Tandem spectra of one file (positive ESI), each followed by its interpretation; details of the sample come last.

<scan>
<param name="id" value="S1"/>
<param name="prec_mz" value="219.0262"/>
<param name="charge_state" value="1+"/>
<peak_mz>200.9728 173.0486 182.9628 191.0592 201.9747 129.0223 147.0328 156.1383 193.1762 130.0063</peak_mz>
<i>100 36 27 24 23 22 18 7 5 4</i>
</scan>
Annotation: Ion formula probably C6H12KO6+. This spectrum alone may not be enough to confirm it. Some main peaks are unassigned, so the spectrum may be mixed. RT 73 s.

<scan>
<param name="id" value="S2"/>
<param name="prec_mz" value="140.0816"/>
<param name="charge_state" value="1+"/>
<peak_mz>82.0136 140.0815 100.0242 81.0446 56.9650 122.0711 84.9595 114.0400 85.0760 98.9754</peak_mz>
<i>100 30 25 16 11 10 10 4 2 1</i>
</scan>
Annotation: Likely formula C6H9N3O ([M+H]+, ion C6H10N3O+). Some main peaks are unassigned, so the spectrum may be mixed. RT 74 s.

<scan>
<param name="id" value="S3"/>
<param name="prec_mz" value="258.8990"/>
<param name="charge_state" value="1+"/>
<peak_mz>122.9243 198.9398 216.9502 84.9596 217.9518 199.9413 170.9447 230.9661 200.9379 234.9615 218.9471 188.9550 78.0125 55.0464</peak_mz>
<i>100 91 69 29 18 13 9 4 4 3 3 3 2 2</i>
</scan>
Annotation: Likely inorganic or metal-containing ion. Confidence 0.80. RT 74 s.

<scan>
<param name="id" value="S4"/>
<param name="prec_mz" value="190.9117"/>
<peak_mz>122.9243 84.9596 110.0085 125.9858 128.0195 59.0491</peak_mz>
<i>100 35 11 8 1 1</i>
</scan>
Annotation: Likely inorganic or metal-containing ion. Confidence 0.80. RT 74 s.

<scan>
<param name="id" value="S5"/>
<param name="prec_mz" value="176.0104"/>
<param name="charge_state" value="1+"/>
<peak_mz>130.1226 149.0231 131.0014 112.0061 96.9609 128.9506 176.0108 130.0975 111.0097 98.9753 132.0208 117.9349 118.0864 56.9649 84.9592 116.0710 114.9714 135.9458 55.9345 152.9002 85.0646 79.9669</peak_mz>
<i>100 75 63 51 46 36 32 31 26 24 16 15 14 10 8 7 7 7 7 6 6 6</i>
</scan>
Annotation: Ion formula probably C7H7KNO2+. Another ion of the same compound would help confirm this. Some main peaks are unassigned, so the spectrum may be mixed. RT 77 s.

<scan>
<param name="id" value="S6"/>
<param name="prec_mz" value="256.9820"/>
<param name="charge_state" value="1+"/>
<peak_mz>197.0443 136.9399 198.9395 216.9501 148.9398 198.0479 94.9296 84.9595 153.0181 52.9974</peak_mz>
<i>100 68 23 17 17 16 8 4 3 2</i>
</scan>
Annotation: Likely inorganic or metal-containing ion. Confidence 0.65. RT 78 s.

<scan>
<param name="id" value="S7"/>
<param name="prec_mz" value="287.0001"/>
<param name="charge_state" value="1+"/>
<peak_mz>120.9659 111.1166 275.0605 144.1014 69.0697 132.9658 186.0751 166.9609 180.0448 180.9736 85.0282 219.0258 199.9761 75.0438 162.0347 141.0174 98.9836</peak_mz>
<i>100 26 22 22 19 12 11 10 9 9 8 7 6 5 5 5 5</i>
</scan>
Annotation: Small ions: 85.0282 C4H5O2+, 75.0438 C3H7O2+, 69.0697 C5H9+. No formula scored well. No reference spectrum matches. RT 80 s.

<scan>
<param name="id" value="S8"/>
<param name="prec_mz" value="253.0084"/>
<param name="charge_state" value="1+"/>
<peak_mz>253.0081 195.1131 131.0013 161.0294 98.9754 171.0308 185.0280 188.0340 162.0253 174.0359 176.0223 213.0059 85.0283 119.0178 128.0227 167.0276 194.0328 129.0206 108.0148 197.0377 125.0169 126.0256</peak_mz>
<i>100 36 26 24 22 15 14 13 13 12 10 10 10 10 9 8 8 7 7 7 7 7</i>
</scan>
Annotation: No formula scored well. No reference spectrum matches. RT 80 s.

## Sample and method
Listed for the study as a whole: Aspergillaceae sp., Meruliaceae sp.
Acquired on: Q Exactive Plus
Extract: 50/50 methanol/water
Material: unwetted wood shavings
Project: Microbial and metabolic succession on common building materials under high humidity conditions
Keywords: metabolomics, built environment, wood
MassIVE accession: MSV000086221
